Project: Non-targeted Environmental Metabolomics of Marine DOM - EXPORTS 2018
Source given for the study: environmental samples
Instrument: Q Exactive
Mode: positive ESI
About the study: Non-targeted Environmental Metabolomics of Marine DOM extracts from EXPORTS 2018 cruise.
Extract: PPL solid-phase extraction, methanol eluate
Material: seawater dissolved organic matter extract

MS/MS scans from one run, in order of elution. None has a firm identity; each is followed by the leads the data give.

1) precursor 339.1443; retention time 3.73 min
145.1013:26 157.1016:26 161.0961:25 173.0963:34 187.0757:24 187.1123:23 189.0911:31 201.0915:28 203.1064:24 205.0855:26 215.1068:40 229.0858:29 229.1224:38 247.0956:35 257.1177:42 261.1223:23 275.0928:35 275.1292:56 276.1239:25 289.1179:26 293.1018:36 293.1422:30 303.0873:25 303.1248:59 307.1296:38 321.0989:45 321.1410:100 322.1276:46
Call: Losses from the precursor: C2H6O to 293.1018, CH2O2 + H2O to 275.1292. C17H23O7+; most likely C17H22O7 as [M+H]+. No structure assigned.

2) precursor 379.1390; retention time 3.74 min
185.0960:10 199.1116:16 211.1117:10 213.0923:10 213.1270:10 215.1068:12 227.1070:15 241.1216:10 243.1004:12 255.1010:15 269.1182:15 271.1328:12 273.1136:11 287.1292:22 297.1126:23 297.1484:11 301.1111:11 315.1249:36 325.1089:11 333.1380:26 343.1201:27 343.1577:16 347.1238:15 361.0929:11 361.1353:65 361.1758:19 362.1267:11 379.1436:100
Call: No formula scored well. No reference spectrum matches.

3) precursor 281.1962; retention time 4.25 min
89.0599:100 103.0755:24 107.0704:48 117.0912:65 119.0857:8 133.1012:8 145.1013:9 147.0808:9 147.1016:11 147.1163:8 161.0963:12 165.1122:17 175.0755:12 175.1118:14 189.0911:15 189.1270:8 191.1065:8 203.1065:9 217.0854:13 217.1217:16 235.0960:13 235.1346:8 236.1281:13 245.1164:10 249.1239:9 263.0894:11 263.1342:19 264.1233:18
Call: C13H29O6+; most likely C13H28O6 as [M+H]+. No structure assigned.

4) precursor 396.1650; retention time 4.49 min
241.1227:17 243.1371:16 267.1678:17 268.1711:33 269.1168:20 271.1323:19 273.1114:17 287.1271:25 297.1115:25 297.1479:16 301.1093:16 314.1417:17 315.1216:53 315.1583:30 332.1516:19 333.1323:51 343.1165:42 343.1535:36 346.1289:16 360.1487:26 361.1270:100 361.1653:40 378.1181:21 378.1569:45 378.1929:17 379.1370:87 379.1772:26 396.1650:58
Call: Losses from the precursor: H2O + NH3 to 361.1270. C19H26NO8+; most likely C19H22O8 as [M+NH4]+. No structure assigned.

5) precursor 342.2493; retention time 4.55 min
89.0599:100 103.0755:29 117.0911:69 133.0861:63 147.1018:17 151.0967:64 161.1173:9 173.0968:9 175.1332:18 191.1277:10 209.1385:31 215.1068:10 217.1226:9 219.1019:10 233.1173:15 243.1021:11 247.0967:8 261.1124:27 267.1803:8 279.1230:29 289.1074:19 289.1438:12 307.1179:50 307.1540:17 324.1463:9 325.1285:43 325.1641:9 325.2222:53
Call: Losses from the precursor: NH3 to 325.2222. Best ion formula, uncertain: C15H36NO7+.

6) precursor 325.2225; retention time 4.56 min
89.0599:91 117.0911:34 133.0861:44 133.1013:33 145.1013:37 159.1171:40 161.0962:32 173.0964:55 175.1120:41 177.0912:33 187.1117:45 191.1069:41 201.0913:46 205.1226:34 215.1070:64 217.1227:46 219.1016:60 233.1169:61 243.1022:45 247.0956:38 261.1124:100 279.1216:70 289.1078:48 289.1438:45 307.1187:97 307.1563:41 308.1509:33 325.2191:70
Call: By mass alone: 133.0861 C6H13O3+, 117.0911 C6H13O2+, 89.0599 C4H9O2+. Commonly read as 133.0861 (polyethylene glycol unit), 89.0599 (polyethylene glycol unit), though other structures fit. No formula scored well. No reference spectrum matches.

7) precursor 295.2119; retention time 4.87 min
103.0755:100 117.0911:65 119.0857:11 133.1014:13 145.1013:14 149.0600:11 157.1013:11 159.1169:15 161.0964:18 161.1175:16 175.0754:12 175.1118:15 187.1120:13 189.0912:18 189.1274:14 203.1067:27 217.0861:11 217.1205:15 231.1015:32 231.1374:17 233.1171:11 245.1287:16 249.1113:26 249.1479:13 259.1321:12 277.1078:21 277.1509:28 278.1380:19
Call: C14H31O6+; most likely C14H30O6 as [M+H]+. No structure assigned.

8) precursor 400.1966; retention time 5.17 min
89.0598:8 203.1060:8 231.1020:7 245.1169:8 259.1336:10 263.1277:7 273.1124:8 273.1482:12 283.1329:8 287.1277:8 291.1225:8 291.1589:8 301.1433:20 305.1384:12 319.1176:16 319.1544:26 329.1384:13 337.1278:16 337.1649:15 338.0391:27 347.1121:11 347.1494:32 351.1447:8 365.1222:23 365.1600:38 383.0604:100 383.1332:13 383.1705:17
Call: Losses from the precursor: NH3 to 383.1705, H2O + NH3 to 365.1600. C19H30NO8+; most likely C19H26O8 as [M+NH4]+. No structure assigned.

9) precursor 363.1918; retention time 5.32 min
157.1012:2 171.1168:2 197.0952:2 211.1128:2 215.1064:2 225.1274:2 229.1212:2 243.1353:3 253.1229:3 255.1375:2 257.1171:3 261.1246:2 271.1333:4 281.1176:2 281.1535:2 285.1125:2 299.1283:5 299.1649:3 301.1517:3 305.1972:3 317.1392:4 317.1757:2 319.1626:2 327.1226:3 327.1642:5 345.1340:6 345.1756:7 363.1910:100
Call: Reads as calcium adduct ion (CaC13H34NO6Na+).

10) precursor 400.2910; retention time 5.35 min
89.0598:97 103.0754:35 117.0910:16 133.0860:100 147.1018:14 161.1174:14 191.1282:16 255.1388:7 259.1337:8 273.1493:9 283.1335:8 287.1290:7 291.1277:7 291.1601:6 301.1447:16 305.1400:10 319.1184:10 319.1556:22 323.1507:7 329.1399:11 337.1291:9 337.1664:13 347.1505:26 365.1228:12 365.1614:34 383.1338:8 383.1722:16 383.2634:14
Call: Losses from the precursor: NH3 to 383.2634. C18H42NO8+; most likely C18H38O8 as [M+NH4]+. No structure assigned.

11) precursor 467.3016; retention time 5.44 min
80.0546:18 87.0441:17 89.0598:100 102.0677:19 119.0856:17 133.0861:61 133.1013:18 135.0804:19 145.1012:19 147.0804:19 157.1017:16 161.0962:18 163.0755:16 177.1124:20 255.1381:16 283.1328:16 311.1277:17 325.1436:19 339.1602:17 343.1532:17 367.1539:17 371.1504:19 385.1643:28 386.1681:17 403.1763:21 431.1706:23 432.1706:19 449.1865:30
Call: By mass alone: 145.1012 C11H13+, 133.0861 C6H13O3+, 89.0598 C4H9O2+. Commonly read as 133.0861 (polyethylene glycol unit), 89.0598 (polyethylene glycol unit), though other structures fit. No formula scored well. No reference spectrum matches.

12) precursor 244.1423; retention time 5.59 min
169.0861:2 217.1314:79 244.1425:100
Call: Losses from the precursor: HCN to 217.1314. C12H19N3NaO+; most likely C12H19N3O as [M+Na]+. No structure assigned. This ion alone may not settle the call.

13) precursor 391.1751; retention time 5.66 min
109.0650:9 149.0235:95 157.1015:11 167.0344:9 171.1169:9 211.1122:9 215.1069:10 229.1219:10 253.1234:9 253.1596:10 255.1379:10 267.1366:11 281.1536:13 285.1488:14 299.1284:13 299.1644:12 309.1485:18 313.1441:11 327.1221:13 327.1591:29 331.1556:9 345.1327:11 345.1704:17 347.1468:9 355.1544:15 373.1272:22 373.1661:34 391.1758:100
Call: Losses from the precursor: 2 H2O to 355.1544, CH2O2 to 345.1704, C2H6O to 345.1327, CH2O2 + H2O to 327.1591. C21H27O7+; most likely C21H26O7 as [M+H]+. No structure assigned.
Possible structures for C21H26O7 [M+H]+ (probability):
0.24 Salvinorin B, COC(=O)C1CC(O)C(=O)C2C1(C)CCC1C(=O)OC(c3ccoc3)CC12C
0.10 C=C1CC23CC1(O)CCC2C12C=COC(O1)C(C)(C(=O)OC)C2C3C(=O)OC
0.06 CCOC(=O)C1CC(O)CC2C1C1CC3(OC(c4ccoc4)CC23C)C(=O)O1
0.60 something else

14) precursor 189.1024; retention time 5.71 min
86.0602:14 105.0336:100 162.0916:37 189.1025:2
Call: Losses from the precursor: HCN to 162.0916. C11H13N2O+; most likely C11H12N2O as [M+H]+. No structure assigned. Class: Benzene and substituted derivatives.
Possible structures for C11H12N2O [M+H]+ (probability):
0.24 N-(2-cyanopropan-2-yl)benzamide, CC(C)(C#N)NC(=O)c1ccccc1
0.76 something else

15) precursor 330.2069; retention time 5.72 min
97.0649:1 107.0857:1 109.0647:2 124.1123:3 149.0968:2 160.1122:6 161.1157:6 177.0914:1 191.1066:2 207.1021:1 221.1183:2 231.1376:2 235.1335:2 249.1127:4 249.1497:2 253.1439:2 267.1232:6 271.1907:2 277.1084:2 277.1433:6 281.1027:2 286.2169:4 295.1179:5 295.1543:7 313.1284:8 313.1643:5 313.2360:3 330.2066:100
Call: Losses from the precursor: CO2 to 286.2169. By mass alone: 160.1122 C11H14N+, 124.1123 C8H14N+, 109.0647 C7H9O+. No formula scored well. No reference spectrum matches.
